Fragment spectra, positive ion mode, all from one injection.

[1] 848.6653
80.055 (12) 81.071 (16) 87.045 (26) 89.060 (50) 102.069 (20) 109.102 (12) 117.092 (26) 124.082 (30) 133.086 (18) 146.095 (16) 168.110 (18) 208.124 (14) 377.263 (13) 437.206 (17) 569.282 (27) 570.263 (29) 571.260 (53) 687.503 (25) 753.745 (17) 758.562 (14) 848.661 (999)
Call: By mass alone: 133.086 C6H13O3+, 117.092 C6H13O2+, 109.102 C8H13+, 89.060 C4H9O2+, 87.045 C4H7O2+. RT 380 s.

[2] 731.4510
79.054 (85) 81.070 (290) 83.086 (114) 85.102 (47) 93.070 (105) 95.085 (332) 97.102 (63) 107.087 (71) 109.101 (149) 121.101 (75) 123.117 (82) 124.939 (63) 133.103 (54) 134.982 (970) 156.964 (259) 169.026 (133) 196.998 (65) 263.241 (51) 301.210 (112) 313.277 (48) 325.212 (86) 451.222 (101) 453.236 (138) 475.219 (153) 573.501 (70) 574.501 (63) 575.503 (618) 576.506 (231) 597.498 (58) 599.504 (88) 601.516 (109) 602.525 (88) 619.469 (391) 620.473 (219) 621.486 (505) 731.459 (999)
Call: By mass alone: 123.117 C9H15+, 121.101 C9H13+, 109.101 C8H13+, 95.085 C7H11+, 93.070 C7H9+, 83.086 C6H11+, 81.070 C6H9+, 79.054 C6H7+. RT 386 s.

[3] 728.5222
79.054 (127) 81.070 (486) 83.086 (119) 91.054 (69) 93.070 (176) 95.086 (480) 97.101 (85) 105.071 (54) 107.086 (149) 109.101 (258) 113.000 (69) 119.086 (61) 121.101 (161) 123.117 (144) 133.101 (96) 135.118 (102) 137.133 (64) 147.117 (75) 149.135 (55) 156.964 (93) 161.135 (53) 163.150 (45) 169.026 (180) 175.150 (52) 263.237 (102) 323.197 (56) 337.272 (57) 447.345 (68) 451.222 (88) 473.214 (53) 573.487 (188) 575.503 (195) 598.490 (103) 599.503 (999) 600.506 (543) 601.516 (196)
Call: [M+NH4]+ of C40H71O8P; probably CCCCCC=CCC=CCCCCCCCC(=O)OCC(COP(=O)(O)OC)OC(=O)CCCCCCCC=CCC=CCCCCC or a near isomer. RT 385 s.
Candidates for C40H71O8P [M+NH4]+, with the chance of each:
CCCCCC=CCC=CCCCCCCCC(=O)OCC(COP(=O)(O)OC)OC(=O)CCCCCCCC=CCC=CCCCCC, p=0.71
CCC=CCC=CCC=CCCCCCCCCCC(=O)OC(COC(=O)CCCCCCCC=CCCCCCC)COP(=O)(O)OC, p=0.03
none of these, p=0.26

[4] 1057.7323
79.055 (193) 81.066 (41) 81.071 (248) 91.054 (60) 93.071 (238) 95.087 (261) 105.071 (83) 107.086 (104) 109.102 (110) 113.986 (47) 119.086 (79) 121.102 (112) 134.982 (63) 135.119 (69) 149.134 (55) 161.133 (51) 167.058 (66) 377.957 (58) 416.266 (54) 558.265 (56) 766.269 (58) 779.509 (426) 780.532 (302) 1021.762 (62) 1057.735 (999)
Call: By mass alone: 121.102 C9H13+, 119.086 C9H11+, 107.086 C8H11+, 105.071 C8H9+, 95.087 C7H11+, 93.071 C7H9+, 81.071 C6H9+, 79.055 C6H7+. RT 381 s.

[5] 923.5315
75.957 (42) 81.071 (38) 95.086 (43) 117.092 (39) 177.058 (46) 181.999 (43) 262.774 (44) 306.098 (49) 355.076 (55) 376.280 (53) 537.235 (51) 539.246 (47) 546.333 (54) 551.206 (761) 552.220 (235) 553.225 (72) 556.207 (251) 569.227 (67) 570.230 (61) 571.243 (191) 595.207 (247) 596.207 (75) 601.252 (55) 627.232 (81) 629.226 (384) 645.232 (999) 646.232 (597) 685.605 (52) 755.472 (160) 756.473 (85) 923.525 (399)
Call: Likely formula C55H72N4O7 ([M+Na]+, ion C55H72N4NaO7+). Another ion of the same compound would help confirm this. RT 380 s.

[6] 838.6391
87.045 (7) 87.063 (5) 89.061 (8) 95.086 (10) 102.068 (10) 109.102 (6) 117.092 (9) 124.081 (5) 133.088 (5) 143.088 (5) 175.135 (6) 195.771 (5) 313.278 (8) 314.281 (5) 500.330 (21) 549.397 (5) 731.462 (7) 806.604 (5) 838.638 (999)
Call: Likely the lipid HexCer 40:1;O4 (C46H89NO10, [M+Na]+). Another ion of the same compound would help confirm this. RT 382 s.

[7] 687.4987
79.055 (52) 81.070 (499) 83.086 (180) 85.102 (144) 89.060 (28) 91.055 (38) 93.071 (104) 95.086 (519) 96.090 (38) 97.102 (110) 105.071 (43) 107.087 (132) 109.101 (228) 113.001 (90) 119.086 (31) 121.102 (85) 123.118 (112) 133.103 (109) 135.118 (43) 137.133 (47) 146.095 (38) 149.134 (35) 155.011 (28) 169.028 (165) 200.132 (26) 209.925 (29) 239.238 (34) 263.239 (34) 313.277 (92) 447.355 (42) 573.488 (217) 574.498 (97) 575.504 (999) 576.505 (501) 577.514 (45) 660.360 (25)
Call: Tentative composition C38H72O8P+. Another ion of the same compound would help confirm this. RT 381 s.

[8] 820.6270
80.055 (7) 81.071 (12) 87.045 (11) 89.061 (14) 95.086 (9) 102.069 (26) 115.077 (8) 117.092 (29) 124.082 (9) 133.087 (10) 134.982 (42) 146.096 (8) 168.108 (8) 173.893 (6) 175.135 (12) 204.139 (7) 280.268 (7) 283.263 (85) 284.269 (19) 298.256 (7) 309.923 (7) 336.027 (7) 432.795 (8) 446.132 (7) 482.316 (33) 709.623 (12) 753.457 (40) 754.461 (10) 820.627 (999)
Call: Tentative composition C48H87NO7P+. A better scan would help confirm this. RT 385 s.

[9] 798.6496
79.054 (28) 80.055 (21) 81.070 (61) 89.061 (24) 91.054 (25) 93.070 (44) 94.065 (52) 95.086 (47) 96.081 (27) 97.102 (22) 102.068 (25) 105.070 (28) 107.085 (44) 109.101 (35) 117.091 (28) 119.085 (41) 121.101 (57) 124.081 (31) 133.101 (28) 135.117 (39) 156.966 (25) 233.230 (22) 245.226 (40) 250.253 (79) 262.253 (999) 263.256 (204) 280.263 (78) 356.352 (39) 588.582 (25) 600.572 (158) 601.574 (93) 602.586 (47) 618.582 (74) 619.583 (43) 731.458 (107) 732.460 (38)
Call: Tentatively the lipid HexCer 40:2;O3 (C46H87NO9, [M+H]+). RT 385 s.

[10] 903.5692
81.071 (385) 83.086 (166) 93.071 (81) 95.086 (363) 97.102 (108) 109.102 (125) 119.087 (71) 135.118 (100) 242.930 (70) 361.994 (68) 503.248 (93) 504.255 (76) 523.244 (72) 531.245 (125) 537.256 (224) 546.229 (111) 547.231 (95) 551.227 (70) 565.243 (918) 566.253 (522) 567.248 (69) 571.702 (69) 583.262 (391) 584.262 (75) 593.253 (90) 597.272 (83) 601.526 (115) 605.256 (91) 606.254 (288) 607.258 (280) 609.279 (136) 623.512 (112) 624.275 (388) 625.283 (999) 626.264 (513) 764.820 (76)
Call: Tentative composition C55H75N4O7+. A better scan would help confirm this. RT 382 s.

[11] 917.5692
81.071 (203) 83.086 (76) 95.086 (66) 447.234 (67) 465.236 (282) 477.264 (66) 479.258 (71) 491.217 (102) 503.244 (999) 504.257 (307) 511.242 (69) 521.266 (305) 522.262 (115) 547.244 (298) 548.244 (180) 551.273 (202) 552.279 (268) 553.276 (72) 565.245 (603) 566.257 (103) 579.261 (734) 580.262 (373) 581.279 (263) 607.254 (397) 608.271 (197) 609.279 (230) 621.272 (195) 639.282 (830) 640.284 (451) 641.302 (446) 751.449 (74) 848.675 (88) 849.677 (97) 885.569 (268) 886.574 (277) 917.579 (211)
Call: By mass alone: 95.086 C7H11+, 83.086 C6H11+, 81.071 C6H9+. RT 384 s.

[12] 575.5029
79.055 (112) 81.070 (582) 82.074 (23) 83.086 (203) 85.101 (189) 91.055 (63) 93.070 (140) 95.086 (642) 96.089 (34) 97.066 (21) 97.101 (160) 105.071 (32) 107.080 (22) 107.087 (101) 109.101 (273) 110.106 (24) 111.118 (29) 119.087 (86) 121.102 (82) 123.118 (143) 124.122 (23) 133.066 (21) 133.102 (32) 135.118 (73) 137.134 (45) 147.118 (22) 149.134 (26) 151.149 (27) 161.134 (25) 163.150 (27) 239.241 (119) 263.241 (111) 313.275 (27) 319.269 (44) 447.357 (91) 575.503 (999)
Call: By mass alone: 109.101 C8H13+, 97.101 C7H13+, 95.086 C7H11+, 93.070 C7H9+, 85.101 C6H13+, 83.086 C6H11+, 81.070 C6H9+, 79.055 C6H7+. RT 381 s.

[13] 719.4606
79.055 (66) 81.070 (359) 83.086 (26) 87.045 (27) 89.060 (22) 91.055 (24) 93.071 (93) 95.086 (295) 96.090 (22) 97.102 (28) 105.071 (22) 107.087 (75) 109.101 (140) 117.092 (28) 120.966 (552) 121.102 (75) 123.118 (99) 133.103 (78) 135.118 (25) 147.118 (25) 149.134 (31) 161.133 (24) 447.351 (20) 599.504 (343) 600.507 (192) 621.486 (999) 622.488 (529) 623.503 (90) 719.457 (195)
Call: Losses from the precursor: H3PO4 to 621.486. Tentative composition C39H69NaO8P+. RT 384 s.

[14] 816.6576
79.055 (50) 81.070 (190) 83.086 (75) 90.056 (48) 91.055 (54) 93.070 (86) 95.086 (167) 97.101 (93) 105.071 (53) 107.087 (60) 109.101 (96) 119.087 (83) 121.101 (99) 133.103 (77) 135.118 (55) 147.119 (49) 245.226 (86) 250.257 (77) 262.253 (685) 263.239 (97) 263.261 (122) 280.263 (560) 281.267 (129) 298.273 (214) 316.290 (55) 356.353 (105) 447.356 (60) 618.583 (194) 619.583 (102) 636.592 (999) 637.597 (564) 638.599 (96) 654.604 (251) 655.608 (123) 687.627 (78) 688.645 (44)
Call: Losses from the precursor: C6H10O5 to 654.604, C6H12O6 to 636.592. Likely formula C46H89NO10 ([M+H]+, ion C46H90NO10+). RT 385 s.

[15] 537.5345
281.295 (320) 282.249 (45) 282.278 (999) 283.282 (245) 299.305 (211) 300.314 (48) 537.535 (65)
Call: [M+H]+ of C34H68N2O2; a weak lead is N-[2-(hexadecanoylamino)ethyl]hexadecanamide, CCCCCCCCCCCCCCCC(=O)NCCNC(=O)CCCCCCCCCCCCCCC or something close to it. Class: Fatty Acyls. RT 381 s.
Candidates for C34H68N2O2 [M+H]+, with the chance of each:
N-[2-(hexadecanoylamino)ethyl]hexadecanamide, CCCCCCCCCCCCCCCC(=O)NCCNC(=O)CCCCCCCCCCCCCCC, p=0.68
none of these, p=0.32

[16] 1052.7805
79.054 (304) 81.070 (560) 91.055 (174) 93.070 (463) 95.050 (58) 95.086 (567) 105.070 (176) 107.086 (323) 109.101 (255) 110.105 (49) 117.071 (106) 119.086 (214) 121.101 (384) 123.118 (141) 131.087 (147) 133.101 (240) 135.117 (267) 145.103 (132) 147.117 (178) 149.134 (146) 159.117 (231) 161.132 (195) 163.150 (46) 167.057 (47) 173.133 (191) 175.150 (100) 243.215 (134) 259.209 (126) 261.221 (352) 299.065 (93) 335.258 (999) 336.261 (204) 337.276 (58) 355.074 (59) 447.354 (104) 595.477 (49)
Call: By mass alone: 135.117 C10H15+, 121.101 C9H13+, 109.101 C8H13+, 107.086 C8H11+, 95.086 C7H11+, 93.070 C7H9+, 81.070 C6H9+, 79.054 C6H7+. RT 383 s.

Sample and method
Source: Zea mays with Bacillus subtilis
MS platform: Q-Exactive
Preparation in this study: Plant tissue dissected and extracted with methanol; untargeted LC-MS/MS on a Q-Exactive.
Extract: methanol
Material: corn plant tissue
Treatment: Bacillus subtilis inoculation
Study: Corn-Bacillus Interaction V
Keywords: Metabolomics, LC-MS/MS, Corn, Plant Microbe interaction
